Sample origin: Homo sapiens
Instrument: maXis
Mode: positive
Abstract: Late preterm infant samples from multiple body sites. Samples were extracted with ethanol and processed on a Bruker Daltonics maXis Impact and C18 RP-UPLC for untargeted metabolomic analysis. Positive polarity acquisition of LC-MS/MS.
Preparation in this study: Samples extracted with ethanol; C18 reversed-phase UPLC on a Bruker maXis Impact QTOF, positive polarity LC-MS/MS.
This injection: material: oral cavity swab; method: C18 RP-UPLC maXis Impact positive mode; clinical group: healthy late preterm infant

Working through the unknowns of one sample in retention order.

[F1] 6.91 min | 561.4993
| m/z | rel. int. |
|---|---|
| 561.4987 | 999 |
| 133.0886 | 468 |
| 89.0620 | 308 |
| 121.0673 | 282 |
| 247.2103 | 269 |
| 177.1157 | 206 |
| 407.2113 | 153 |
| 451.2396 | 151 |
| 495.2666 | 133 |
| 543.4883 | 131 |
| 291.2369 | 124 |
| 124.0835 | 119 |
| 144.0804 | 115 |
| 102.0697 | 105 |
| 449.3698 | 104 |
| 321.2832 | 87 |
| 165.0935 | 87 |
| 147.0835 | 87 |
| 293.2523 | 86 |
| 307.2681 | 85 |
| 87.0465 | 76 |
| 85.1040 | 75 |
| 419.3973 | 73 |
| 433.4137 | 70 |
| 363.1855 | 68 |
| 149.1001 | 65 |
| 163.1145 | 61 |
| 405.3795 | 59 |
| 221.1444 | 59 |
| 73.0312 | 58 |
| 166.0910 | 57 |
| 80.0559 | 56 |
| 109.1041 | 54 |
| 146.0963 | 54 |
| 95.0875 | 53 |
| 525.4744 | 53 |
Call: Losses from the precursor: H2O to 543.4883. By mass alone: 146.0963 C10H12N+, 144.0804 C10H10N+.

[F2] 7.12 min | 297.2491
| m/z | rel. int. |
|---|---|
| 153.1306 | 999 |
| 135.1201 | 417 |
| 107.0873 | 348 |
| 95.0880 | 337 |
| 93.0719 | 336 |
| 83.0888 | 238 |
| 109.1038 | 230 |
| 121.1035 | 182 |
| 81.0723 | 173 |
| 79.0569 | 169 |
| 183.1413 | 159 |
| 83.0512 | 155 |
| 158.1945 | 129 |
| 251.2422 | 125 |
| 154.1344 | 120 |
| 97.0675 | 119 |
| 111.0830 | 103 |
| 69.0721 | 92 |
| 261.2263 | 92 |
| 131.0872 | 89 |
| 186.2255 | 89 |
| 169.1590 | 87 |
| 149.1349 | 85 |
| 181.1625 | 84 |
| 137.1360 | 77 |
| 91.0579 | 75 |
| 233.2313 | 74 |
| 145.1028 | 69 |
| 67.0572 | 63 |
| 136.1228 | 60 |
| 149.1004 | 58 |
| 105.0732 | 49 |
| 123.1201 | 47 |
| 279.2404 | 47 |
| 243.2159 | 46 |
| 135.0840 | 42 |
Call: Losses from the precursor: CH2O2 to 251.2422.

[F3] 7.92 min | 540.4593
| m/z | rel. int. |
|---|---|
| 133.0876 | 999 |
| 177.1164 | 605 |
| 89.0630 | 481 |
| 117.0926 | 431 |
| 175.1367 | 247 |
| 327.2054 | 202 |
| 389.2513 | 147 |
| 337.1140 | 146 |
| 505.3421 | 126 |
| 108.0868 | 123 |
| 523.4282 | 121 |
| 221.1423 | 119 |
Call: Ion formula probably C32H62NO5+. This scan alone may not settle the call.

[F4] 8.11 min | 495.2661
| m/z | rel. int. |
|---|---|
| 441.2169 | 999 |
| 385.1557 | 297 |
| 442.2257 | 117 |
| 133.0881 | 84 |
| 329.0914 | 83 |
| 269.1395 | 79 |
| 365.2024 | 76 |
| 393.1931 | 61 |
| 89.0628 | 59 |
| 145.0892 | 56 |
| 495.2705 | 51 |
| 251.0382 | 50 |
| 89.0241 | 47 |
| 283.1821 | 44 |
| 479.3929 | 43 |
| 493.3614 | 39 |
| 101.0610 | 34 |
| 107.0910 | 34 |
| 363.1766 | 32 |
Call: Ion formula probably C30H40O4P+. This scan alone may not settle the call. (p = 0.68).
Peaks:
- m/z 329.0914 C18H18O4P+
- m/z 385.1557 C22H26O4P+
- m/z 441.2169 C26H34O4P+ (C4H6 lost)
- m/z 442.2257 C26H35O4P+•
Candidates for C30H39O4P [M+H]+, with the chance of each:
- tris(4-tert-butylphenyl) phosphate, CC(C)(C)c1ccc(OP(=O)(Oc2ccc(C(C)(C)C)cc2)Oc2ccc(C(C)(C)C)cc2)cc1, p=0.22
- tris[4-(2-methylpropyl)phenyl] phosphate, CC(C)Cc1ccc(OP(=O)(Oc2ccc(CC(C)C)cc2)Oc2ccc(CC(C)C)cc2)cc1, p=0.08
- Tris(tert-butylphenyl) phosphate, CC(C)(C)c1ccccc1OP(=O)(Oc1ccccc1C(C)(C)C)Oc1ccccc1C(C)(C)C, p=0.03
- something else, p=0.67

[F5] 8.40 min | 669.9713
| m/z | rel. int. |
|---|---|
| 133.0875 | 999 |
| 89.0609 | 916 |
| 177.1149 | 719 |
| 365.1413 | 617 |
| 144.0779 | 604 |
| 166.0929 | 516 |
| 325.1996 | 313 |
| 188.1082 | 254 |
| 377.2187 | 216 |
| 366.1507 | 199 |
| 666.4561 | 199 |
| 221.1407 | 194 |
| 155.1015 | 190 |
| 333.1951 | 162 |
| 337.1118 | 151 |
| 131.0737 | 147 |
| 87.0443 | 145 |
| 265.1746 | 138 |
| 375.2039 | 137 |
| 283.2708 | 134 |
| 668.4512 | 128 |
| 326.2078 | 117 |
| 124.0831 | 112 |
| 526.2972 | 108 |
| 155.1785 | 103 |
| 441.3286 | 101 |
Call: By mass alone: 155.1785 C11H23+, 87.0443 C4H7O2+.

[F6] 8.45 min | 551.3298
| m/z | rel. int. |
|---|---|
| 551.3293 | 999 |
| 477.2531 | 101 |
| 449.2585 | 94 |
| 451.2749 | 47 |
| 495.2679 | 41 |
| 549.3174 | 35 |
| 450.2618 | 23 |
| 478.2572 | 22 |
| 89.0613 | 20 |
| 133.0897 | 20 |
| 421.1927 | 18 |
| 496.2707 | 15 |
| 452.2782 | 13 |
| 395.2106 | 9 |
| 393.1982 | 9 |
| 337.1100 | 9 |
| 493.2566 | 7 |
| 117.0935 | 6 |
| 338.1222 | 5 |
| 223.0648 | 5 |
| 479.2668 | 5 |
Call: Ion formula probably C33H44FN2O4+. This scan alone may not settle the call. (p = 0.68).
Peaks:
- m/z 223.0648 C14H8FN2+
- m/z 393.1982 C24H26FN2O2+
- m/z 395.2106 C24H28FN2O2+
- m/z 421.1927 C25H26FN2O3+
- m/z 477.2531 C29H34FN2O3+ (C4H10O lost)
- m/z 479.2668 C29H36FN2O3+ (C4H8O lost)
- m/z 551.3293 precursor
Candidates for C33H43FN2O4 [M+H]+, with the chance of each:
- Cc1nc2c(cc(C3CCC(C)(C)CC3)n2C)c(-c2cc(F)c3c(c2C)CCCO3)c1C(OC(C)(C)C)C(=O)O, p=0.27
- something else, p=0.73

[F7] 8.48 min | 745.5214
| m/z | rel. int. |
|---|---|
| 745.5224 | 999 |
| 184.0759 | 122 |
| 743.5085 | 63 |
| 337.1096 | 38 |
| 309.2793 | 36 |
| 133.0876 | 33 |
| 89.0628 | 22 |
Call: A weak lead: SM 38:8;O2, C43H73N2O6P, [M+H]+. (p = 0.60).
Peaks:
- m/z 184.0759 C12H10NO+
- m/z 309.2793 C20H37O2+
- m/z 745.5224 precursor

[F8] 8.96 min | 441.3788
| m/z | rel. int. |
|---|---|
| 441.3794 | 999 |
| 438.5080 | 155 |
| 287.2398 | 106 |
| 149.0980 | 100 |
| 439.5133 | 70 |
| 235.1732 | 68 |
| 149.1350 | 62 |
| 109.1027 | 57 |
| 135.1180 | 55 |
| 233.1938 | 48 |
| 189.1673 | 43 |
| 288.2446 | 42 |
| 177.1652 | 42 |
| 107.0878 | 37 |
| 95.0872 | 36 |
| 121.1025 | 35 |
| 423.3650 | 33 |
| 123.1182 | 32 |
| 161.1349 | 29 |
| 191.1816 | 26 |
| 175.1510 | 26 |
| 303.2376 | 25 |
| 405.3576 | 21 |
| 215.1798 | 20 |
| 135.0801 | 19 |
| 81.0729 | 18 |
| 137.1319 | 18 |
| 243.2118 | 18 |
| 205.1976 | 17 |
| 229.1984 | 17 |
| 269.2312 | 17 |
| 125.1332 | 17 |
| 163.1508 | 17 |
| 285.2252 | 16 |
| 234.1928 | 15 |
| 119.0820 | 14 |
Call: Losses from the precursor: 2 H2O to 405.3576. By mass alone: 137.1319 C10H17+.

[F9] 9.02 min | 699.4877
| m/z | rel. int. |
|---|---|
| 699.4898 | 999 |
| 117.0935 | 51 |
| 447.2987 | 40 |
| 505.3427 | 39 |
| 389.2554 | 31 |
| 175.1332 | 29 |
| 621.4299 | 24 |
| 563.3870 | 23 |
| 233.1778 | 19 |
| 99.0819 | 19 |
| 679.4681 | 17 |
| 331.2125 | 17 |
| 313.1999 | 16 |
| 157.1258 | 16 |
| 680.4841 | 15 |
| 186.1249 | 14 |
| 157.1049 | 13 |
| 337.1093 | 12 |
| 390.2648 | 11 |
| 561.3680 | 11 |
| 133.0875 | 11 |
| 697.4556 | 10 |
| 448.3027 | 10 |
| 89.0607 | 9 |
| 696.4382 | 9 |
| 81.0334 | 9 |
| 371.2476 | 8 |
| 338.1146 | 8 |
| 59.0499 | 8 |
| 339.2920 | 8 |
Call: Ion formula probably C39H72O8P+. Another ion of the same compound would help confirm this.

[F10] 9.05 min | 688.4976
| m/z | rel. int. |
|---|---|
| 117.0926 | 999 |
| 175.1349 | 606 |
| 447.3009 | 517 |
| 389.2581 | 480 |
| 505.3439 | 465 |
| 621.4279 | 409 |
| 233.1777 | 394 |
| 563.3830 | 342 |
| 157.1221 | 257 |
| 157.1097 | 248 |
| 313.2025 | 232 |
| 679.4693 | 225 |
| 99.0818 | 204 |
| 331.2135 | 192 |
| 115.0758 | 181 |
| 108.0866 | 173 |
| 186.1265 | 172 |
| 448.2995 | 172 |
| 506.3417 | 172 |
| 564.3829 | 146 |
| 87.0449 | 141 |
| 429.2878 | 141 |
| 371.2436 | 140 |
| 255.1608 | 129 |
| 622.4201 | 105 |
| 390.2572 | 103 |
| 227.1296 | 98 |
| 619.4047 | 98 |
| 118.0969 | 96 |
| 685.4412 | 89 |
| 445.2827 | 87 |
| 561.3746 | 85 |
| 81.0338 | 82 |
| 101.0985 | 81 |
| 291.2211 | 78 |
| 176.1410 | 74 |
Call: Ion formula probably C37H70NO10+. Another ion of the same compound would help confirm this.

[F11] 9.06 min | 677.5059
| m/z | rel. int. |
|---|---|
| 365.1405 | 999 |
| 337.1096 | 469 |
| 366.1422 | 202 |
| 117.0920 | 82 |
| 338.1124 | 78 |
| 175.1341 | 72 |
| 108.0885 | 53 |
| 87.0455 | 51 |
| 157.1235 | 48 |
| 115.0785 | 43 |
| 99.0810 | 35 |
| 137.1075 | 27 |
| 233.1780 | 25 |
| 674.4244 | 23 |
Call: Ion formula probably C37H70N2NaO7+. This scan alone may not settle the call.

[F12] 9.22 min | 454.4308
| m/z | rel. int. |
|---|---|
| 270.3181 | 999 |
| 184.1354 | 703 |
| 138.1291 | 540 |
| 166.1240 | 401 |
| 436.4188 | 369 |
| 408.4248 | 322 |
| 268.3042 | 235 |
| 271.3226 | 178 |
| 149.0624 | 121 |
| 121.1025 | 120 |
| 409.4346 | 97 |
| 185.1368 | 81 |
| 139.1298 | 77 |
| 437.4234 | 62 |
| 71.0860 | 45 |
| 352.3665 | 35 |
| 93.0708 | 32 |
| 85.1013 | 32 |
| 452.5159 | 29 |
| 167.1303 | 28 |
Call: Losses from the precursor: H2O to 436.4188, CH2O2 to 408.4248.

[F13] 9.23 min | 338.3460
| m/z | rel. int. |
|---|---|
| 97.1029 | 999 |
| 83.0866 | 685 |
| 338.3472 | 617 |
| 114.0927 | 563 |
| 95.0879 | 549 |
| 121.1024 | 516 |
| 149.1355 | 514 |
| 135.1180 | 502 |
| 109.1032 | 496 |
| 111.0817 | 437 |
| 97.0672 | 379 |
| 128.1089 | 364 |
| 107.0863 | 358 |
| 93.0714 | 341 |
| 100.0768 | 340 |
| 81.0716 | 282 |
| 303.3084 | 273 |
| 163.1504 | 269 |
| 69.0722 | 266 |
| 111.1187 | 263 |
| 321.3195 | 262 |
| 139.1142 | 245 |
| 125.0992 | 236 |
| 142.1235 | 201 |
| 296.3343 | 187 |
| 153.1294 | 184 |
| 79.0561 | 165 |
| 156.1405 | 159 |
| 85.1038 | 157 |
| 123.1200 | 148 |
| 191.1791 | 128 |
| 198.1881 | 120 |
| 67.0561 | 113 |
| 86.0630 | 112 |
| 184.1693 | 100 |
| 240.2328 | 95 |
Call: Losses from the precursor: NH3 to 321.3195, H2O + NH3 to 303.3084, C2H2O to 296.3343.

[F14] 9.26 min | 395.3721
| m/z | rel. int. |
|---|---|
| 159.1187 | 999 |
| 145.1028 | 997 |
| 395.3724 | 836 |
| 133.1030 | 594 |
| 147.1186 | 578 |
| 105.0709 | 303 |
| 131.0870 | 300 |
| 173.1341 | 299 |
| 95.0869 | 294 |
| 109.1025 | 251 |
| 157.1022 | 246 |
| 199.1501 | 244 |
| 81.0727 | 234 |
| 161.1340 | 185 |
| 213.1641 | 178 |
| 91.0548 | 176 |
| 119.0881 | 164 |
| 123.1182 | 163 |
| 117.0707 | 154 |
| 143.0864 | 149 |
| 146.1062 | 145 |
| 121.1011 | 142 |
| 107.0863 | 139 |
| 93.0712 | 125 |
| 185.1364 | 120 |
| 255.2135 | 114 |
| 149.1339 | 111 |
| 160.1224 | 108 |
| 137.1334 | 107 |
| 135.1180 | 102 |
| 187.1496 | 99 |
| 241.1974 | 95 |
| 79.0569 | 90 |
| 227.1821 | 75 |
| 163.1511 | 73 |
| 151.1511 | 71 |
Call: By mass alone: 121.1011 C9H13+, 91.0548 C7H7+. Commonly read as 91.0548 (benzyl or tropylium), though other structures fit.

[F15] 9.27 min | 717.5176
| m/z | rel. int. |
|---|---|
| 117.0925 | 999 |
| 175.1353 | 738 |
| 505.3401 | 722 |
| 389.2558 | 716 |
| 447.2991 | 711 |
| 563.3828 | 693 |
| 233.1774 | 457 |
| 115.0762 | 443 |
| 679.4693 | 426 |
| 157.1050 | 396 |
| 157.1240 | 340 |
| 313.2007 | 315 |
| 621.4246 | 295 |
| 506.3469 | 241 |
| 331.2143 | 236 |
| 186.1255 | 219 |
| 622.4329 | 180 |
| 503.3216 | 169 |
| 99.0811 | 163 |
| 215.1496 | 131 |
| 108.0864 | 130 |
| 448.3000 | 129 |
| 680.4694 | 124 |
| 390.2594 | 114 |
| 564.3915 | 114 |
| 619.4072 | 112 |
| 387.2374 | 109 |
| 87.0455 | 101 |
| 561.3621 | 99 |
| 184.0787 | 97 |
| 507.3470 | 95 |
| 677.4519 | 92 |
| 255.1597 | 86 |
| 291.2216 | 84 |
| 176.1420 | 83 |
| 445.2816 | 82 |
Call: By mass alone: 99.0811 C6H11O+.

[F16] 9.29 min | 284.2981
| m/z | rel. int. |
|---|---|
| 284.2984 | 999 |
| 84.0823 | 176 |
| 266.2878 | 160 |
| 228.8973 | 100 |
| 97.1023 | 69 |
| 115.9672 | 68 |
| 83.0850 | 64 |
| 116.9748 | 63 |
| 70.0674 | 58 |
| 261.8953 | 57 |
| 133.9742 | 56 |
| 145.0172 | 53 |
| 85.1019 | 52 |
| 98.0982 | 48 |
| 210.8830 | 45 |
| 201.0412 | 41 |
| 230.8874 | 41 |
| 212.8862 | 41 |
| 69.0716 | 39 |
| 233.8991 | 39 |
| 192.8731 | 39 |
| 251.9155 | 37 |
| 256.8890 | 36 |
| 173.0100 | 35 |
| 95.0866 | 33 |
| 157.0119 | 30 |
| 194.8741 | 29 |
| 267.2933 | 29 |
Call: Reads as inorganic or metal-containing ion. This scan alone may not settle the call. (p = 0.77)
